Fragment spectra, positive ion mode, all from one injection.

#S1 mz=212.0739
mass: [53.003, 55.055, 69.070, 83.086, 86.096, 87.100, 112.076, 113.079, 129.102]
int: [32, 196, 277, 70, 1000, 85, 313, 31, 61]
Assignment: Tentative composition C10H14NO2S+. A better scan would help confirm this. Observed at 583 s.

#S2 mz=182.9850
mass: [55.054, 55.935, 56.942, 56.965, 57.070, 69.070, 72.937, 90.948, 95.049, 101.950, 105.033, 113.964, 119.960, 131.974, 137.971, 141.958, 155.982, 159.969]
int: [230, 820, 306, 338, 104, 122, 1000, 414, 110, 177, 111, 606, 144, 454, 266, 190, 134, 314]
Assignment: Likely inorganic or metal-containing ion. Observed at 588 s.

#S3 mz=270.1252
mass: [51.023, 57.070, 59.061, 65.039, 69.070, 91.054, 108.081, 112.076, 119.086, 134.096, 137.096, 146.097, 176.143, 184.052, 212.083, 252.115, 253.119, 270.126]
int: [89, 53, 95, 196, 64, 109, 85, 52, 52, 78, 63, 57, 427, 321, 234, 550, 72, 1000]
label: ["C4H3+", "C4H9+", null, "C5H5+", "C5H9+", "C7H7+ (C7H14ClNO2 lost)", "C7H10N+ (C7H11ClO2 lost)", "C6H10NO+ (C8H11ClO lost)", "C9H11+ (C5H10ClNO2 lost)", "C9H12N+ (C5H9ClO2 lost)", "C9H13O+ (C5H8ClNO lost)", "C10H12N+ (C4H9ClO2 lost)", "C12H18N+ (C2H3ClO2 lost)", "C9H11ClNO+ (C5H10O lost)", "C11H15ClNO+ (C3H6O lost)", "C14H19ClNO+ (H2O lost)", null, "C14H21ClNO2+ (precursor)"]
Assignment: Tentatively CCc1cccc(C)c1N(C(=O)CCl)C(C)CO (C14H20ClNO2, [M+H]+). Class: Benzene and substituted derivatives. Observed at 583 s.
Possible structures for C14H20ClNO2 [M+H]+ (probability): CCc1cccc(C)c1N(C(=O)CCl)C(C)CO: 54% | something else: 46%

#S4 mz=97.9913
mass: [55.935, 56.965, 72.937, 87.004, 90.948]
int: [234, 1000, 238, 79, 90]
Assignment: Likely inorganic or metal-containing ion. Observed at 592 s.

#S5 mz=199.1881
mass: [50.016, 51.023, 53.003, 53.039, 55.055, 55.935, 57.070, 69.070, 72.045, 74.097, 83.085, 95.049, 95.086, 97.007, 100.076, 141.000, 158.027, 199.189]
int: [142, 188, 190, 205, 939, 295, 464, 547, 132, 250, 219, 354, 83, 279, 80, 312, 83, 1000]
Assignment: C12H24NO+; most likely C12H23NO as [M+H]+. No structure assigned. What was isolated is the M+1 isotope of that ion. Observed at 590 s.

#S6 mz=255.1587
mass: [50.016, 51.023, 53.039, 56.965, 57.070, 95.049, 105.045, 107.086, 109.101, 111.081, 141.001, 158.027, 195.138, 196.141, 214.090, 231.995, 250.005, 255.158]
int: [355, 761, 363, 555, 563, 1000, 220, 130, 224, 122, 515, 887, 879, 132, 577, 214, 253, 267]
label: ["C4H2+•", "C4H3+", "C4H5+", null, "C4H9+ (C10H14O4 lost)", "C6H7O+ (C8H16O3 lost)", null, "C8H11+ (C6H12O4 lost)", "C8H13+ (C6H10O4 lost)", "C7H11O+ (C7H12O3 lost)", null, null, "C12H19O2+ (C2H4O2 lost)", null, null, null, null, "C14H23O4+ (precursor)"]
Assignment: C14H23O4+; most likely C14H22O4 as [M+H]+. No structure assigned. Observed at 588 s.

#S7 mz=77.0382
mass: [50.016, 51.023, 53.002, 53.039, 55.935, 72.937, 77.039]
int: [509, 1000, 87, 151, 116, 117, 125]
label: ["C4H2+•", "C4H3+ (C2H2 lost)", null, null, null, null, "C6H5+ (precursor)"]
Assignment: Tentative composition C6H5+. Observed at 595 s.

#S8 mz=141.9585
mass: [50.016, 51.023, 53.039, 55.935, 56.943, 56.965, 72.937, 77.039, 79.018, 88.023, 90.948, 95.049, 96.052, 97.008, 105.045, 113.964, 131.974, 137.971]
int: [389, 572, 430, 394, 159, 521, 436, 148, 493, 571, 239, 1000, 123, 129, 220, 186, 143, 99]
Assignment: Reads as iron adduct ion (FeC3H4NO2+). Observed at 595 s.

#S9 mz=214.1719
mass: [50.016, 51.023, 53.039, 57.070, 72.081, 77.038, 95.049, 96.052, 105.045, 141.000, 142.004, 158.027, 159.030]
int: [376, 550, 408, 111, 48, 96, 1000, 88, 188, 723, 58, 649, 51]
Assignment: No confident formula. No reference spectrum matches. Observed at 586 s.

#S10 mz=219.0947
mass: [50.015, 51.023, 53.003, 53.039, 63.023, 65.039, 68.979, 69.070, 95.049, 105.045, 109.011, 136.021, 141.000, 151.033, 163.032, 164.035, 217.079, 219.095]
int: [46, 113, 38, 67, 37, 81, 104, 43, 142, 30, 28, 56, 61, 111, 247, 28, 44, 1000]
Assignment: Mass differences fit C4H8 to 163.032, C5H8 to 151.033. Small ions: 105.045 C6H5N2+, 65.039 C5H5+, 63.023 C5H3+, 53.039 C4H5+, 51.023 C4H3+. No confident formula. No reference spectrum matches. Observed at 591 s.

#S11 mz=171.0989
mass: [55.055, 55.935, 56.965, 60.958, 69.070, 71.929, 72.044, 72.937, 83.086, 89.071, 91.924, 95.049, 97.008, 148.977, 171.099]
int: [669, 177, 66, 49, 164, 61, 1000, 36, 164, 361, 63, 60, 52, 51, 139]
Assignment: Small ions: 95.049 C6H7O+. No confident formula. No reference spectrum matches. Observed at 592 s.

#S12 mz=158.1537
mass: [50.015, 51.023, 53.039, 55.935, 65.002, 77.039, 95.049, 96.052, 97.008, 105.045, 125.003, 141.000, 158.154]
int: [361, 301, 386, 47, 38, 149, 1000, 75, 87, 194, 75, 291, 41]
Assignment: Tentative composition C9H20NO+. The call may need more than this one scan. Much of the strong signal is not assigned to this ion. Observed at 584 s.

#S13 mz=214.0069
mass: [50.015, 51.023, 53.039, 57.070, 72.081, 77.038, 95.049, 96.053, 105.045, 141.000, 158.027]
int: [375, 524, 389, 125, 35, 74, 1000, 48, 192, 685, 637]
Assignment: No confident formula. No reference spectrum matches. Observed at 596 s.

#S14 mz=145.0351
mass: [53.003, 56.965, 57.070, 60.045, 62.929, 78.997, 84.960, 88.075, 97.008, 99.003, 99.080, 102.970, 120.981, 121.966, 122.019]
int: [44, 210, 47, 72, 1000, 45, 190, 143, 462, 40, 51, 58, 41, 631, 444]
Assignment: No confident formula. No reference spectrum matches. Observed at 586 s.

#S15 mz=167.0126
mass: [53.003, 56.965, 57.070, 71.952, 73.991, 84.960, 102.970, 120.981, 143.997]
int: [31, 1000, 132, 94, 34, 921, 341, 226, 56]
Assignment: Likely inorganic or metal-containing ion. Observed at 595 s.

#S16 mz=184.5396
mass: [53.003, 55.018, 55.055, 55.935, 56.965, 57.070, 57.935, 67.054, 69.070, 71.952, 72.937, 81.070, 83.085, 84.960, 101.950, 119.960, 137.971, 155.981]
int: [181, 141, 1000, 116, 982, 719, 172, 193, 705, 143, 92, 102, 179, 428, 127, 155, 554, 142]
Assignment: Likely inorganic or metal-containing ion. A better scan would help confirm this. Observed at 585 s.

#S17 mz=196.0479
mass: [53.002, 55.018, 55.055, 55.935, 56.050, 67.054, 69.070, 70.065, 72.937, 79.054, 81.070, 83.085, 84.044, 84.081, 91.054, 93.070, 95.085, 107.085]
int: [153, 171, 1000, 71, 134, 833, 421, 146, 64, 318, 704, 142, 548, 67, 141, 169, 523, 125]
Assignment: Small ions: 91.054 C7H7+, 84.044 C4H6NO+, 56.050 C3H6N+, 55.018 C3H3O+. No confident formula. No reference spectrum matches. Observed at 585 s.

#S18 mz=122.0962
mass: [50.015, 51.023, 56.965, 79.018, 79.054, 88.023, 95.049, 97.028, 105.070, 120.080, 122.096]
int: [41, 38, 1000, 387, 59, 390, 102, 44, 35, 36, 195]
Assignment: Tentative composition C8H12N+. The call may need more than this one scan. Much of the strong signal is not assigned to this ion. Observed at 585 s.

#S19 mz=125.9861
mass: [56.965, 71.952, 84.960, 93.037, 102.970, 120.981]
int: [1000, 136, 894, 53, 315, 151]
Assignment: Likely inorganic or metal-containing ion. Observed at 591 s.

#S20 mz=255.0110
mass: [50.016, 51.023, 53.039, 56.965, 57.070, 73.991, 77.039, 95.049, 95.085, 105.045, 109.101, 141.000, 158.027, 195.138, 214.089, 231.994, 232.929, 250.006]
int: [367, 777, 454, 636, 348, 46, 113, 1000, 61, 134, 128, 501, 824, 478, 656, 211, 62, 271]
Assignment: Small ions: 53.039 C4H5+, 51.023 C4H3+. No confident formula. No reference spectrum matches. Observed at 590 s.

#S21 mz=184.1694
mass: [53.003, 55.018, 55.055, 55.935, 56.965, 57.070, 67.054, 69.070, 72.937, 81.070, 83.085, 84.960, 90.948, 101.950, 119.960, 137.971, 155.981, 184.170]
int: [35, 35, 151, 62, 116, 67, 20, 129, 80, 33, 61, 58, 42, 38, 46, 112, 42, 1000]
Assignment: Composition C11H22NO+; not identified further. Observed at 583 s.

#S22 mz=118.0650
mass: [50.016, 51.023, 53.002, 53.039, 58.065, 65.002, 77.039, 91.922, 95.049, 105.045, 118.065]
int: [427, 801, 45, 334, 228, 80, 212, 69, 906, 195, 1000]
label: ["C4H2+•", "C4H3+ (C4H5N lost)", null, "C4H5+ (C4H3N lost)", null, null, "C6H5+ (C2H3N lost)", null, null, null, "C8H8N+ (precursor)"]
Assignment: Composition C8H8N+; not identified further. Observed at 596 s.

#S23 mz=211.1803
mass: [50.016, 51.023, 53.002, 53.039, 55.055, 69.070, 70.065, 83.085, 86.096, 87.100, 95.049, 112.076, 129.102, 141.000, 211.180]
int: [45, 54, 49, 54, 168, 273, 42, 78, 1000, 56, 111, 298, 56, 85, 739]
label: [null, "C4H3+ (C8H20N2O lost)", "C3HO+ (C9H22N2 lost)", "C4H5+ (C8H18N2O lost)", "C4H7+ (C8H16N2O lost)", "C5H9+ (C7H14N2O lost)", "C4H8N+ (C8H15NO lost)", "C6H11+ (C6H12N2O lost)", "C5H12N+ (C7H11NO lost)", null, "C6H7O+ (C6H16N2 lost)", "C6H10NO+ (C6H13N lost)", "C6H13N2O+ (C6H10 lost)", null, "C12H23N2O+ (precursor)"]
Assignment: Tentatively N-cyclohexylpiperidine-1-carboxamide, O=C(NC1CCCCC1)N1CCCCC1 (C12H22N2O, [M+H]+). Observed at 581 s.
Possible structures for C12H22N2O [M+H]+ (probability): N-cyclohexylpiperidine-1-carboxamide, O=C(NC1CCCCC1)N1CCCCC1: 69% | something else: 31%

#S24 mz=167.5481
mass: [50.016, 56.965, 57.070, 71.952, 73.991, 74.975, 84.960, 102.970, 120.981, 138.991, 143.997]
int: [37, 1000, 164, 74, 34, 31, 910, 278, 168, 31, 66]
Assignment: Likely inorganic or metal-containing ion. Observed at 587 s.

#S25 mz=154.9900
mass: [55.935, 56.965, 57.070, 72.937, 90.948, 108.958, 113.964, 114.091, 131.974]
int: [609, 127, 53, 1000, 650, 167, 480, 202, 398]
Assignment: Likely inorganic or metal-containing ion. Observed at 591 s.

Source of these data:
Species: Homo sapiens
Mass spectrometer: Q Exactive
Sample: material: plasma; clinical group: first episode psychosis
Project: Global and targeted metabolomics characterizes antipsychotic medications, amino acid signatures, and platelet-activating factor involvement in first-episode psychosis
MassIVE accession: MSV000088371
